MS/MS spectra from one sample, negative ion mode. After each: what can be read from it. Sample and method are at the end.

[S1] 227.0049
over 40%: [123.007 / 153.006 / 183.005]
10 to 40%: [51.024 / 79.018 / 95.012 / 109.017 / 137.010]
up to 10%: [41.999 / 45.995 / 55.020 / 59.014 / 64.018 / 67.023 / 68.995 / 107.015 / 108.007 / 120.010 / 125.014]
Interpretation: Best ion formula, uncertain: C6H3N4O6-. RT 0.3 min.

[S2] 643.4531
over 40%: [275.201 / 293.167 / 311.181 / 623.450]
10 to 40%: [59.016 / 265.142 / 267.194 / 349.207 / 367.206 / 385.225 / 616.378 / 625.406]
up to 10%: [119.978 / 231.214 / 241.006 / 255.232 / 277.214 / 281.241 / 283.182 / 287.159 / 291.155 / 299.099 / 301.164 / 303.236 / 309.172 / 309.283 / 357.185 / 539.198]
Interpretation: Neutral losses: HF to 623.450. Small ions: 59.016 C2H3O2-. No confident formula. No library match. RT 0.5 min.

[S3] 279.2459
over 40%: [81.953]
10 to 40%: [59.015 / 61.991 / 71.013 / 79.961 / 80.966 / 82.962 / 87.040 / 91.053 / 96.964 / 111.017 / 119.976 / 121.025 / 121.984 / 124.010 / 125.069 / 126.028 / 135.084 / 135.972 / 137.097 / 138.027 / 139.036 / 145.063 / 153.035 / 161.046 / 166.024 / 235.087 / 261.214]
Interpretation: Small ions: 71.013 C3H3O2-, 59.015 C2H3O2-. No confident formula. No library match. RT 0.6 min.

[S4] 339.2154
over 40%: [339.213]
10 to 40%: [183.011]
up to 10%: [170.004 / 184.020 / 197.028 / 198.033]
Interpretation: Formula candidates: C19H31O5- 0.69. The first would be C19H32O5 as [M-H]-. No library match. RT 0.4 min.

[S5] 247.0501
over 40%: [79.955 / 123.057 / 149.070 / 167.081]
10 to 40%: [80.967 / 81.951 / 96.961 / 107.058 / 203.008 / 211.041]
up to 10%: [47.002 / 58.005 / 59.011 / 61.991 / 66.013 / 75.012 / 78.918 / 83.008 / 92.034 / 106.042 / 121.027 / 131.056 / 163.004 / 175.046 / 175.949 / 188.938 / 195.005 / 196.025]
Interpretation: Formula candidates: C7H11N4O4S- 0.14. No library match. RT 0.5 min.

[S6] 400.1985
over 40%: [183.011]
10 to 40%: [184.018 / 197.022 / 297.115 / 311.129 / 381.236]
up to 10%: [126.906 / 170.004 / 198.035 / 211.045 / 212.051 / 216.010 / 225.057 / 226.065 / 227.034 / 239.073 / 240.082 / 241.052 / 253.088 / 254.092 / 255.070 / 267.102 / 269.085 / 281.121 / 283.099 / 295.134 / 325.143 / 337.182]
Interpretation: No confident formula. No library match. RT 0.4 min.

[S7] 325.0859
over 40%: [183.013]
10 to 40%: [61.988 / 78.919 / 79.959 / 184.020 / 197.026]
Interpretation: Formula candidates: C14H17N2O5S- 0.58. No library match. The spectrum may be mixed. RT 0.3 min.

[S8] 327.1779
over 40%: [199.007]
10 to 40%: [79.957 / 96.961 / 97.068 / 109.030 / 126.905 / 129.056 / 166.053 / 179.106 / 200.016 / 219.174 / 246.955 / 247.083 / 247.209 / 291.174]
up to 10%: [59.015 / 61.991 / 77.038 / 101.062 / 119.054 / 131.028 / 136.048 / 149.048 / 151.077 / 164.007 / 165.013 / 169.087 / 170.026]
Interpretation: Small ions: 97.068 C6H9O-, 59.015 C2H3O2-. No confident formula. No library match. RT 0.4 min.

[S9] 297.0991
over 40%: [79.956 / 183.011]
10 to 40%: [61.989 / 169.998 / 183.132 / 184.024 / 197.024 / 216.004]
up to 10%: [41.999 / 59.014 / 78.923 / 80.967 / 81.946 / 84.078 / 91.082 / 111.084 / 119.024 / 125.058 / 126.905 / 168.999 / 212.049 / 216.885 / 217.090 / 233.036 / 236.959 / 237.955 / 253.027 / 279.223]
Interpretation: Small ions: 111.084 C7H11O-, 59.014 C2H3O2-. No confident formula. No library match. RT 0.3 min.

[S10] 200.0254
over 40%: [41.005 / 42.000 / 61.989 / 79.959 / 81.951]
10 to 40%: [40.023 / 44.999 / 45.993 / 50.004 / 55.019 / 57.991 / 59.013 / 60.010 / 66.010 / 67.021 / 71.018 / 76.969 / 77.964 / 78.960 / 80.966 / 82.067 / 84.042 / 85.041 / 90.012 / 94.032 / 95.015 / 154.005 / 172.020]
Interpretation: Small ions: 85.041 C3H5N2O-, 55.019 C3H3O-, 41.005 C2HO-. No confident formula. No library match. RT 0.4 min.

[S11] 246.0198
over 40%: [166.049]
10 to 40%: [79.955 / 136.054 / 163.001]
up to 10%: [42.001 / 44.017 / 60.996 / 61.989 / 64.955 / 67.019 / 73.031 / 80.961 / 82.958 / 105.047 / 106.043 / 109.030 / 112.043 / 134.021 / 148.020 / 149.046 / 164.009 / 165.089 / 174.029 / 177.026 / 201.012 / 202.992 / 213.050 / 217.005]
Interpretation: Formula candidates: C7H8N3O5S- 0.22. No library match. RT 0.4 min.

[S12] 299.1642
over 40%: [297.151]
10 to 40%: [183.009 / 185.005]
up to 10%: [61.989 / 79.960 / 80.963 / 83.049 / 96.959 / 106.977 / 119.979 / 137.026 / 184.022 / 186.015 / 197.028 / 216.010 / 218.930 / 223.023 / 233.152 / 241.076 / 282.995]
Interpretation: Formula candidates: C19H23O3- 0.27. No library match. RT 0.4 min.

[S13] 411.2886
over 40%: [59.015 [C2H3O2-]]
up to 10%: [317.212]
Interpretation: Best ion formula, uncertain: C27H39O3-. Estimated probability 0.60. RT 0.6 min.
Structure candidates for C27H40O3 [M-H]-, most likely first: CC(=O)OC1CCC2(C)C(=CCC3C2CCC2(C)C3CC3CCCCC32C(C)=O)C1 0.16; other 0.84

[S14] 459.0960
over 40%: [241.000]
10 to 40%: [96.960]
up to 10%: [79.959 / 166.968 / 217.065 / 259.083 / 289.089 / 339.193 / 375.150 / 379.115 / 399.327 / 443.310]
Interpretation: Formula candidates: C20H19N4O7S- 0.18. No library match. RT 0.5 min.

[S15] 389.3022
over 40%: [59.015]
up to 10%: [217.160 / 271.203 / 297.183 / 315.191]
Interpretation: Small ions: 59.015 C2H3O2-. Formula candidates: C20H41N2O5- 0.37; C25H41O3- 0.26. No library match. RT 0.6 min.

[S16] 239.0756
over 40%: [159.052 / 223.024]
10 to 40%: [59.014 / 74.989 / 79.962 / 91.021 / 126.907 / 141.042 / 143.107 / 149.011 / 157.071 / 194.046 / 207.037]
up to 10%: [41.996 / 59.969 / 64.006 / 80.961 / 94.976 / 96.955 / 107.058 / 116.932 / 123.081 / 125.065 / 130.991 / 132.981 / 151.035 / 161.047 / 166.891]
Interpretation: Neutral losses: C6H12O6 to 59.014. Small ions: 59.014 C2H3O2-. No confident formula. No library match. RT 0.4 min.

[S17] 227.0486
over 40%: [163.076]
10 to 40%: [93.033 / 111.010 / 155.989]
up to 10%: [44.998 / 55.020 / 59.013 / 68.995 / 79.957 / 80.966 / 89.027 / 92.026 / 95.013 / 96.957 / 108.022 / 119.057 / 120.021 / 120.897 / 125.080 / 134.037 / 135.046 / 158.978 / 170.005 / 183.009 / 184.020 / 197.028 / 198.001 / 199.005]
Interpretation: Small ions: 111.010 C5H3O3-. Formula candidates: C10H12O4P- 0.17. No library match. RT 0.5 min.

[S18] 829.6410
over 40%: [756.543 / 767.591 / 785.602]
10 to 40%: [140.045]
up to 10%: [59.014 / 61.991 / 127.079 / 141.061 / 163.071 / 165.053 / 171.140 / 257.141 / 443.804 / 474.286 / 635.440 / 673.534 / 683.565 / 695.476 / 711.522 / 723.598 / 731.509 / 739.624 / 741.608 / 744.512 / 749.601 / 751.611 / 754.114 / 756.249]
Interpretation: Best ion formula, uncertain: C46H90N2O8P-. Estimated probability 0.54. RT 0.5 min.

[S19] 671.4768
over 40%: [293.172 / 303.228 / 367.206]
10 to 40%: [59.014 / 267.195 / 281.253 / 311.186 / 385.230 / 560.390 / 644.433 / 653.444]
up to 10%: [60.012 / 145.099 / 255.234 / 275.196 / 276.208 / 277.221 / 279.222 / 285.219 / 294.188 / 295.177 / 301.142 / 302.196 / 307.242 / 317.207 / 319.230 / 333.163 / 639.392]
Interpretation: Small ions: 59.014 C2H3O2-. Formula candidates: C36H68N2O7P- 0.08. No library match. RT 0.5 min.

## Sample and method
Sample origin: Haliotis discus hannai
Instrument: ABI Sciex 5600 TripleTOF
Material: hepatopancreas
Acclimation: 30 °C for 62 days
Treatment: 31 °C acute heat for 3 hours
Method: negative ion mode, HILIC
Sample metadata: chromatography: HILIC; Acquity UPLC BEH Amide (100 x 2.1mm, 1.7µm); heat exposure: group H exposure to 31°C for 3hours
Dataset: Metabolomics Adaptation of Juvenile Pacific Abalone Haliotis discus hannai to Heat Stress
